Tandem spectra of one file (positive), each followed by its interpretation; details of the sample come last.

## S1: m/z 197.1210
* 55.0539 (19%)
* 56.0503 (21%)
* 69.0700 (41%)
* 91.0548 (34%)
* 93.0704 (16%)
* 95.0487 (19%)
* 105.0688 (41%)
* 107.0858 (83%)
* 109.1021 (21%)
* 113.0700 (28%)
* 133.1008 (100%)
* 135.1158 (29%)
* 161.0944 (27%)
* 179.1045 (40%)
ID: No confident match or formula.

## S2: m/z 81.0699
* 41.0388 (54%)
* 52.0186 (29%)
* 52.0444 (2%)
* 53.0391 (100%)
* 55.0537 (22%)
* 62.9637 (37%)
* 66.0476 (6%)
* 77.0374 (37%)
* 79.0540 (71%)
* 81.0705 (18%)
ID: Best ion formula, uncertain: C6H9+. Confidence 0.73.
Peak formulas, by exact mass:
m/z 41.0388 C3H5+ (loss of C3H4)
m/z 53.0391 C4H5+ (loss of C2H4)
m/z 55.0537 C4H7+ (loss of C2H2)
m/z 81.0705 precursor

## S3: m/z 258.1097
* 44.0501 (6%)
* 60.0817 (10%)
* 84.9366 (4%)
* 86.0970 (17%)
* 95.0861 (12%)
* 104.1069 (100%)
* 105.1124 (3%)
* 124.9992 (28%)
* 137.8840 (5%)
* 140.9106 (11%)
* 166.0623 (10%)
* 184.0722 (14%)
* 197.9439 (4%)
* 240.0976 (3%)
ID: Ranked ion formulas (unconfirmed): C8H21NO6P+ 0.60. If right, neutral C8H20NO6P, [M+H]+. Assuming C8H21NO6P+: assigned ions: 184.0722 C5H15NO4P+, 166.0623 C5H13NO3P+, 124.9992 C2H6O4P+, 104.1069 C5H14NO+, 95.0861 C7H11+, 86.0970 C5H12N+, 44.0501 C2H6N+. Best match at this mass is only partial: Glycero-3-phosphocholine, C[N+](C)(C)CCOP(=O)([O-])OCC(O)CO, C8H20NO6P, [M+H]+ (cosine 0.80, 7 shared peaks).

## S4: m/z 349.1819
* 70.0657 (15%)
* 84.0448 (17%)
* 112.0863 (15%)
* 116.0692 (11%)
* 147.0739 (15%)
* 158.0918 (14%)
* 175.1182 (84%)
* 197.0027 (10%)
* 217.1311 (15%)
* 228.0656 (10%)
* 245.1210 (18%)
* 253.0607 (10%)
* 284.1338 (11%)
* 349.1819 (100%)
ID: Small ions: 158.0918 C6H12N3O2+, 112.0863 C5H10N3+, 84.0448 C4H6NO+. Commonly read as 84.0448 (glutamate or glutamine fragment), though other structures fit.

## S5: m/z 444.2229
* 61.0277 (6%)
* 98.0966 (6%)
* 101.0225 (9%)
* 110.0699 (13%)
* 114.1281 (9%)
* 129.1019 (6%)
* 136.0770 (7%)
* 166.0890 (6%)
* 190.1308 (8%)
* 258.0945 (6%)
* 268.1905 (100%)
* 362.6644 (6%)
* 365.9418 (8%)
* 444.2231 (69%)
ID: Neutral losses: C6H8O6 to 268.1905. Small ions: 129.1019 C6H13N2O+, 114.1281 C7H16N+, 101.0225 C4H5O3+, 98.0966 C6H12N+, 61.0277 C2H5O2+.

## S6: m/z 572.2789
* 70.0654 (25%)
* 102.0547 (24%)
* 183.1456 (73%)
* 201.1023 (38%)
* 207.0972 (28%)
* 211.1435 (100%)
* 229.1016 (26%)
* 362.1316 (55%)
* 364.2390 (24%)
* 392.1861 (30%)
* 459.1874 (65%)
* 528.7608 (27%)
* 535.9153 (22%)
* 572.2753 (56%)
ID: Small ions: 102.0547 C4H8NO2+, 70.0654 C4H8N+. Commonly read as 70.0654 (proline immonium), though other structures fit.

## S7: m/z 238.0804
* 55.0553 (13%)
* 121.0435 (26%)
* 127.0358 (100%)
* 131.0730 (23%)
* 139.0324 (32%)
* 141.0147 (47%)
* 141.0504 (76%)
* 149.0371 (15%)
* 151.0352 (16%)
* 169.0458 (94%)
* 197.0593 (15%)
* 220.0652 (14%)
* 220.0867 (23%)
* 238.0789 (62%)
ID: Not annotated.

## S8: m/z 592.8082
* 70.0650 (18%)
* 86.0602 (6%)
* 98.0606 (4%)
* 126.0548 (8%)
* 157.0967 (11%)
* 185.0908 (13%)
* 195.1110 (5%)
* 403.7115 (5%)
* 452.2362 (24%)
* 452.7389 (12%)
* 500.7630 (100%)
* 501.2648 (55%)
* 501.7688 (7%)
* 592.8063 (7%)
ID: Small ions: 157.0967 C7H13N2O2+, 126.0548 C6H8NO2+, 86.0602 C4H8NO+, 70.0650 C4H8N+. Commonly read as 70.0650 (proline immonium), though other structures fit.

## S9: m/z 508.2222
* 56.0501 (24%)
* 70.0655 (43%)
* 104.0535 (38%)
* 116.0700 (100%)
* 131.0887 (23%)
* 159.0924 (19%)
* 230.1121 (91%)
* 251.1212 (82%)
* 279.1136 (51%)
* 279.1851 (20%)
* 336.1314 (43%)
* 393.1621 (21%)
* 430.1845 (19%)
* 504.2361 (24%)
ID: Small ions: 116.0700 C5H10NO2+, 70.0655 C4H8N+. Commonly read as 70.0655 (proline immonium), though other structures fit.

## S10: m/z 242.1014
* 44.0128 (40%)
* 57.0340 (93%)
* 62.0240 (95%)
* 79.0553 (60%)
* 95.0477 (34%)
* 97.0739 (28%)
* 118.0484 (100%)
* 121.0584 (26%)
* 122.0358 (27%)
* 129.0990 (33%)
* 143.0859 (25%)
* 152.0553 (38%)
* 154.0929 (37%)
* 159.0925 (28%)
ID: Best ion formula, uncertain: C11H16NO5+.

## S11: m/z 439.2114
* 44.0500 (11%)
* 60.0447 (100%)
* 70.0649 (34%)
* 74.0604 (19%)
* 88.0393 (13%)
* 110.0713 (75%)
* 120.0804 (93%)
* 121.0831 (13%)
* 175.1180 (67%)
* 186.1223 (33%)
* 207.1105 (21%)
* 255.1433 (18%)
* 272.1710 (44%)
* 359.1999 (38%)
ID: Small ions: 120.0804 C8H10N+, 110.0713 C5H8N3+, 88.0393 C3H6NO2+, 74.0604 C3H8NO+, 70.0649 C4H8N+, 60.0447 C2H6NO+, 44.0500 C2H6N+. Commonly read as 120.0804 (phenylalanine immonium), 110.0713 (histidine immonium), 70.0649 (proline immonium), though other structures fit.

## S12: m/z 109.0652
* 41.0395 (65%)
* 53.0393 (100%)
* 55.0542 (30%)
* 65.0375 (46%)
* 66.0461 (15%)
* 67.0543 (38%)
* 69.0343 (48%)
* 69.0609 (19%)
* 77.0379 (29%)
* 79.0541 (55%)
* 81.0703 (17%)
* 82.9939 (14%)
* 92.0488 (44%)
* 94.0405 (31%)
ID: Best ion formula, uncertain: C7H9O+. Confidence 0.87.
Peak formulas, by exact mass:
m/z 41.0395 C3H5+ (loss of C4H4O)
m/z 53.0393 C4H5+ (loss of C3H4O)
m/z 55.0542 C4H7+ (loss of C3H2O)
m/z 65.0375 C5H5+ (loss of C2H4O)
m/z 67.0543 C5H7+ (loss of C2H2O)
m/z 69.0343 C4H5O+ (loss of C3H4)
m/z 77.0379 C6H5+ (loss of CH4O)
m/z 79.0541 C6H7+ (loss of CH2O)
m/z 81.0703 C6H9+ (loss of CO)
m/z 94.0405 C6H6O+•

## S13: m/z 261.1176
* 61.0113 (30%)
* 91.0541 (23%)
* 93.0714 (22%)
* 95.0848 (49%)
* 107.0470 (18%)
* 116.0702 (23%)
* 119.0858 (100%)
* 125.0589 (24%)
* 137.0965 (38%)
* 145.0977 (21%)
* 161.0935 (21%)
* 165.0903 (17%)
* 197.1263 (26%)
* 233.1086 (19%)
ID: Small ions: 119.0858 C9H11+, 116.0702 C5H10NO2+.

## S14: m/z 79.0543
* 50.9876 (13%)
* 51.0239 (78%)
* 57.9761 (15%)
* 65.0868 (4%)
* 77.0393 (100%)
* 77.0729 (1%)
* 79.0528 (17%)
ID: Best ion formula, uncertain: C6H7+. May be an in-source fragment.

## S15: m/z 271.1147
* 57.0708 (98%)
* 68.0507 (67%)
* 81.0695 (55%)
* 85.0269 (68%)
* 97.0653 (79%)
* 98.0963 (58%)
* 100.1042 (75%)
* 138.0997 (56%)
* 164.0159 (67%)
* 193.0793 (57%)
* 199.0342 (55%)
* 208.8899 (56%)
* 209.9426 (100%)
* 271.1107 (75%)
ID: Small ions: 98.0963 C6H12N+, 81.0695 C6H9+.

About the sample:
Sample origin: Homo sapiens
Instrument: 6545 Q-TOF LC/MS
Study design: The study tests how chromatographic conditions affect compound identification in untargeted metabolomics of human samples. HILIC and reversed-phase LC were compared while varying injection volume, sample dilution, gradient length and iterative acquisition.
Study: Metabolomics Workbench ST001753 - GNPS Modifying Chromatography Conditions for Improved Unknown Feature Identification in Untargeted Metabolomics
